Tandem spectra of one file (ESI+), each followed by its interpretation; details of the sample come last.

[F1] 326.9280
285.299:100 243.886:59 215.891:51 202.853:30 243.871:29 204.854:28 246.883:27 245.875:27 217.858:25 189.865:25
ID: Likely inorganic or metal-containing ion. Estimated probability 0.65. tR 5.5 min.

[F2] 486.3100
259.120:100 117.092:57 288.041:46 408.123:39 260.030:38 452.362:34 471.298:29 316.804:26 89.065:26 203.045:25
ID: Low-mass fragments fit 117.092 C6H13O2+. Formula: undetermined. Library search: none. tR 5.5 min.

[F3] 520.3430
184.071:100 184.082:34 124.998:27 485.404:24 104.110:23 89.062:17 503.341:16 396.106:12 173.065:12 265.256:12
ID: Tentative composition C26H51NO7P+. tR 5.5 min.

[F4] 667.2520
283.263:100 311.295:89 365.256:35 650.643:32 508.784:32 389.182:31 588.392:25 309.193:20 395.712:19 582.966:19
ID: Ranked ion formulas (unconfirmed): C34H39N2O12+ (44% of fragment height). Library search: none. tR 5.6 min.

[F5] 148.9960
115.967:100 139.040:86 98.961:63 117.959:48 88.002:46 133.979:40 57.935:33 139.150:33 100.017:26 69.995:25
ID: Likely inorganic or metal-containing ion. Estimated probability 0.65. tR 5.6 min.

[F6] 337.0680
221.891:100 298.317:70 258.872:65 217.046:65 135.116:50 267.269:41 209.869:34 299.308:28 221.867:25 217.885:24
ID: Tentative composition C17H14NaO6+. This scan alone may not settle the call. tR 5.6 min.

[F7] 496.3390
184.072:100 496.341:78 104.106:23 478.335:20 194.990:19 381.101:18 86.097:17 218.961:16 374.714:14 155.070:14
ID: Tentative composition C24H51NO7P+. tR 5.7 min.

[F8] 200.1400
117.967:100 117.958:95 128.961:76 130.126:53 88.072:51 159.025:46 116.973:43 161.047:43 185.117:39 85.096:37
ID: Formula: undetermined. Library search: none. tR 5.8 min.

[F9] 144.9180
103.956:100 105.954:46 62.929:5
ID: Likely inorganic or metal-containing ion. Estimated probability 0.80. tR 5.8 min.

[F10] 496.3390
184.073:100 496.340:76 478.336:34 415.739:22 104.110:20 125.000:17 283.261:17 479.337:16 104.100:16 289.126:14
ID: Tentative composition C24H51NO7P+. tR 5.8 min.

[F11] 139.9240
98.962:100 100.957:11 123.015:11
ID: Likely inorganic or metal-containing ion. This scan alone may not settle the call. Estimated probability 0.78. tR 5.8 min.

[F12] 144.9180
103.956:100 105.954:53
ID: Likely inorganic or metal-containing ion. Estimated probability 0.80. tR 5.8 min.

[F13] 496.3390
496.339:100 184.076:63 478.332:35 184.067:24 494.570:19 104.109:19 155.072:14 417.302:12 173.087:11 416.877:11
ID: Tentative composition C24H51NO7P+. This scan alone may not settle the call. tR 5.8 min.

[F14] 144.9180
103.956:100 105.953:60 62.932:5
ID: Likely inorganic or metal-containing ion. Estimated probability 0.80. tR 5.8 min.

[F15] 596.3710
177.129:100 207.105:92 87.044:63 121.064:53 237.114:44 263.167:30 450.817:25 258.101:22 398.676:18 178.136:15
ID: Low-mass fragments fit 87.044 C4H7O2+. Formula: undetermined. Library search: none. tR 5.8 min.

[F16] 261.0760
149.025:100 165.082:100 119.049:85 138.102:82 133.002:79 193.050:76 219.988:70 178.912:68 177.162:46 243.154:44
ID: Low-mass fragments fit 138.102 C7H12N3+. Formula: undetermined. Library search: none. tR 5.9 min.

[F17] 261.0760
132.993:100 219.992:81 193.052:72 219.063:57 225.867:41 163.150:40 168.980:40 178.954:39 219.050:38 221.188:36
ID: Formula: undetermined. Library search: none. tR 5.9 min.

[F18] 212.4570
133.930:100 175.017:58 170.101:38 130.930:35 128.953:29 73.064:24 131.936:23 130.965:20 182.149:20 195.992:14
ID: Formula: undetermined. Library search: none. tR 5.9 min.

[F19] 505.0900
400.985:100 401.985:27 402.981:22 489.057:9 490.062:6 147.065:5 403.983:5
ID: Likely inorganic or metal-containing ion. Estimated probability 0.80. tR 5.9 min.

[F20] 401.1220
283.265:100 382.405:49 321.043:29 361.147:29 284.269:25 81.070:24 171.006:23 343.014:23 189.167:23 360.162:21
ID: Tentative composition C19H22NaO8+. tR 5.9 min.

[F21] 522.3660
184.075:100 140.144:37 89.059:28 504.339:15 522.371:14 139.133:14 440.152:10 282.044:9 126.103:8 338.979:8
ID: Low-mass fragments fit 140.144 C9H18N+, 89.059 C4H9O2+. Possible markers: 89.059 (polyethylene glycol unit). Formula: undetermined. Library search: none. tR 5.9 min.

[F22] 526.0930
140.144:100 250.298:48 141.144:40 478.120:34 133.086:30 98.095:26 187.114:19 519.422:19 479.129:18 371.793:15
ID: Low-mass fragments fit 140.144 C9H18N+, 133.086 C6H13O3+. Possible markers: 133.086 (polyethylene glycol unit). Formula: undetermined. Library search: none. tR 5.9 min.

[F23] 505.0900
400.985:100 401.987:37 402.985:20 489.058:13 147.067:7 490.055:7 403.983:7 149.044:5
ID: Likely inorganic or metal-containing ion. Estimated probability 0.80. tR 5.9 min.

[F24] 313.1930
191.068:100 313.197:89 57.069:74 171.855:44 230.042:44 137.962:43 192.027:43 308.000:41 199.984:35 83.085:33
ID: Low-mass fragments fit 57.069 C4H9+. Formula: undetermined. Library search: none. tR 5.9 min.

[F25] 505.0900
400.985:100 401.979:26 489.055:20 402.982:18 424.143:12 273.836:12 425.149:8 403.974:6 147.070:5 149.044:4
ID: Likely inorganic or metal-containing ion. Estimated probability 0.80. tR 6.0 min.

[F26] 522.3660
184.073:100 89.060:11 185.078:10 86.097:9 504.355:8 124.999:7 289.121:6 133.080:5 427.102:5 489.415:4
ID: Low-mass fragments fit 89.060 C4H9O2+, 86.097 C5H12N+. Formula: undetermined. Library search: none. tR 6.0 min.

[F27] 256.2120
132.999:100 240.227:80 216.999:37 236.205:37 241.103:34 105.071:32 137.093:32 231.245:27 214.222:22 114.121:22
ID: Losses from the precursor: HF to 236.205. Formula: undetermined. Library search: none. tR 6.0 min.

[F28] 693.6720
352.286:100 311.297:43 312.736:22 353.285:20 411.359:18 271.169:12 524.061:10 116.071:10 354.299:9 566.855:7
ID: Low-mass fragments fit 116.071 C5H10NO2+. Formula: undetermined. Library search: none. tR 6.0 min.

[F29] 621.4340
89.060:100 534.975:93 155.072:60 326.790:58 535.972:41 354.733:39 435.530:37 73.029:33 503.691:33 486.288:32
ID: Low-mass fragments fit 89.060 C4H9O2+, 73.029 C3H5O2+. Possible markers: 89.060 (polyethylene glycol unit). Formula: undetermined. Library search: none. tR 6.0 min.

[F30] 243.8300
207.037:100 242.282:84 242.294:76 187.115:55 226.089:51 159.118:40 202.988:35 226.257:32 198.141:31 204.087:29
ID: Formula: undetermined. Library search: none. tR 6.2 min.

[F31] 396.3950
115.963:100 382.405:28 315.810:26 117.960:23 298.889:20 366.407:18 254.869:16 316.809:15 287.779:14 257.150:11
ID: Formula: undetermined. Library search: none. tR 6.2 min.

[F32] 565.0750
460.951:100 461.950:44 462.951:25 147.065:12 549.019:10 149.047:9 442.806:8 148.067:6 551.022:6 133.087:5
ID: Likely inorganic or metal-containing ion. Estimated probability 0.80. tR 6.2 min.

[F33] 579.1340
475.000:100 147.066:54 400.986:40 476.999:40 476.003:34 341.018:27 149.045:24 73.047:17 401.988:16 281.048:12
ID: Likely siloxane background ion. Estimated probability 0.95. tR 6.2 min.

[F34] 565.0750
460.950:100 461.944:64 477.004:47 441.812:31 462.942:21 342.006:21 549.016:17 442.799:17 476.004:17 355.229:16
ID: Likely inorganic or metal-containing ion. This scan alone may not settle the call. Estimated probability 0.78. tR 6.2 min.

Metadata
Organism listed for the study: Lecanicillium psalliotae
Instrument: Xevo TQ MS
Sample: strain: H35
Study: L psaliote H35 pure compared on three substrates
Keywords: Hyperparasite fungi
